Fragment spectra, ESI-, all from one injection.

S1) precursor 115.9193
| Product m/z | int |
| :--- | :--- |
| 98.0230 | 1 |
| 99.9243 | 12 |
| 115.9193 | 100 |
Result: Reads as inorganic or metal-containing ion. Estimated probability 0.80. tR 846 s. Energy setting: 21.5.

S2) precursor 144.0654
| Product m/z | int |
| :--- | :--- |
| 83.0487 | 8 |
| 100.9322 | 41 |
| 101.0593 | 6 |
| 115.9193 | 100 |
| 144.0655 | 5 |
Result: Reads as inorganic or metal-containing ion. Estimated probability 0.80. tR 845 s. Energy setting: 21.5.

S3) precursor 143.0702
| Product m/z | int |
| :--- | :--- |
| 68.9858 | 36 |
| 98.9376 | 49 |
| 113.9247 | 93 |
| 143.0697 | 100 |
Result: Reads as inorganic or metal-containing ion. A better scan would help confirm this. Estimated probability 0.78. The spectrum may be mixed. tR 850 s. Energy setting: 21.5.

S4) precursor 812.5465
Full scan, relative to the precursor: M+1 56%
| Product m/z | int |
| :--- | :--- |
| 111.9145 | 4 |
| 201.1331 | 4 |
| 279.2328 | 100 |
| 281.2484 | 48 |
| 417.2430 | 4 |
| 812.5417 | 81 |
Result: Likely formula C44H80NO10P ([M-H]-, ion C44H79NO10P-). A better scan would help confirm this. Estimated probability 0.87. tR 849 s. Energy setting: 21.5.
Peaks:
812.5417 precursor
417.2430 C28H33O3-
281.2484 C18H33O2-
279.2328 C18H31O2-

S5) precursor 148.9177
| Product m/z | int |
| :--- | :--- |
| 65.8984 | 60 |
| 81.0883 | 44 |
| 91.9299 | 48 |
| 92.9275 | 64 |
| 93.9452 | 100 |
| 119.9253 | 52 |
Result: Reads as inorganic or metal-containing ion. Estimated probability 0.80. The spectrum may be mixed. tR 850 s. Energy setting: 21.5.

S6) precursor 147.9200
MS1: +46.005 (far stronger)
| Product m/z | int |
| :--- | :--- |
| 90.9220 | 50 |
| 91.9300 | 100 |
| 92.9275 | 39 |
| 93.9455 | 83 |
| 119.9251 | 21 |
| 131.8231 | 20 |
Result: Reads as inorganic or metal-containing ion. Estimated probability 0.80. tR 848 s. Energy setting: 21.5.

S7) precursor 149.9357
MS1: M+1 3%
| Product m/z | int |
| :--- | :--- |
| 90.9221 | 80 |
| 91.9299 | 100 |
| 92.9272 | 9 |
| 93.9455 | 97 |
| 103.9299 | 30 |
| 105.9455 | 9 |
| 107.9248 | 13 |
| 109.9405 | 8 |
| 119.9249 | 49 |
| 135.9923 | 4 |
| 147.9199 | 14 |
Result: Reads as inorganic or metal-containing ion. Estimated probability 0.80. tR 848 s. Energy setting: 21.5.

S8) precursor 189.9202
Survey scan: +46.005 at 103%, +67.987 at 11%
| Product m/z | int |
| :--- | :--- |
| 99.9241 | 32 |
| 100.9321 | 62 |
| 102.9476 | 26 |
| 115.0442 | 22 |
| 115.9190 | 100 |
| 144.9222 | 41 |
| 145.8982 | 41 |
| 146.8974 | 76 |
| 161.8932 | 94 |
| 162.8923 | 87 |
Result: Reads as inorganic or metal-containing ion. Estimated probability 0.80. tR 845 s. Energy setting: 21.5.

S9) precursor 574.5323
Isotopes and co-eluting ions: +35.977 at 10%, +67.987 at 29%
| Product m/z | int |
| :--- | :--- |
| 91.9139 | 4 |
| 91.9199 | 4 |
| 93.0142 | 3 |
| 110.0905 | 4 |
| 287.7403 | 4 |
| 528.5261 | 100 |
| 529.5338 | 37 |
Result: Reads as inorganic or metal-containing ion. Estimated probability 0.65. tR 846 s. Energy setting: 21.5.

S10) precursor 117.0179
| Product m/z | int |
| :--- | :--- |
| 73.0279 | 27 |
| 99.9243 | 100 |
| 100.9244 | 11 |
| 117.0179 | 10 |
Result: Reads as inorganic or metal-containing ion. Estimated probability 0.80. The spectrum may be mixed. tR 850 s. Energy setting: 21.5.

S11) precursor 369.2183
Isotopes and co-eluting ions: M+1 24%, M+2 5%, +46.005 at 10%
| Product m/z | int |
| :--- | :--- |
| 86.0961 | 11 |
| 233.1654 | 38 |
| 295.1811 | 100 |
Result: Tentative composition C22H29N2O3-. Estimated probability 0.77. tR 848 s. Energy setting: 21.5.
Peaks:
295.1811 C19H23N2O- loss of C3H6O2
233.1654 C14H21N2O-

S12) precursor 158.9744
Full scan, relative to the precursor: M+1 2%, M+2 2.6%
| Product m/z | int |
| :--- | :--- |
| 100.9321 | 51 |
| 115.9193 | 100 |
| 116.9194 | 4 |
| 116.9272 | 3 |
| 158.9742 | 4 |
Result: Reads as inorganic or metal-containing ion. Estimated probability 0.80. tR 849 s. Energy setting: 21.5.

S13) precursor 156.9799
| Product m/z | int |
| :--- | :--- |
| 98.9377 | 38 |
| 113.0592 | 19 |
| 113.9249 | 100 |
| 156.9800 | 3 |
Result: Reads as inorganic or metal-containing ion. Estimated probability 0.80. tR 846 s. Energy setting: 21.5.

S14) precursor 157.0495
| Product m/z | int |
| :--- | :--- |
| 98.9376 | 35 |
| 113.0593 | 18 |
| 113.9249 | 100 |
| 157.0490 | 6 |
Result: Reads as inorganic or metal-containing ion. Estimated probability 0.80. The spectrum may be mixed. tR 848 s. Energy setting: 21.5.

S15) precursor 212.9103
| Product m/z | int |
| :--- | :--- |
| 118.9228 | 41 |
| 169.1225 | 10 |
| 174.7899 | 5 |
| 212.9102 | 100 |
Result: Reads as inorganic or metal-containing ion. A better scan would help confirm this. Estimated probability 0.78. tR 846 s. Energy setting: 21.5.

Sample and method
Organism: Solanum lycopersicum
Instrument: Thermo Q Exactive Plus Orbitrap
Study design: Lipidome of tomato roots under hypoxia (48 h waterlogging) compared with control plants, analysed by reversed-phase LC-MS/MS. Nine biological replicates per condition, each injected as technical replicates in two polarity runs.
Material: roots
Extract: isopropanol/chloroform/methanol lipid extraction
Treatment: hypoxia (48 h waterlogging)
Method: C30 reversed phase, negative mode
Strain: Moneymaker
Dataset: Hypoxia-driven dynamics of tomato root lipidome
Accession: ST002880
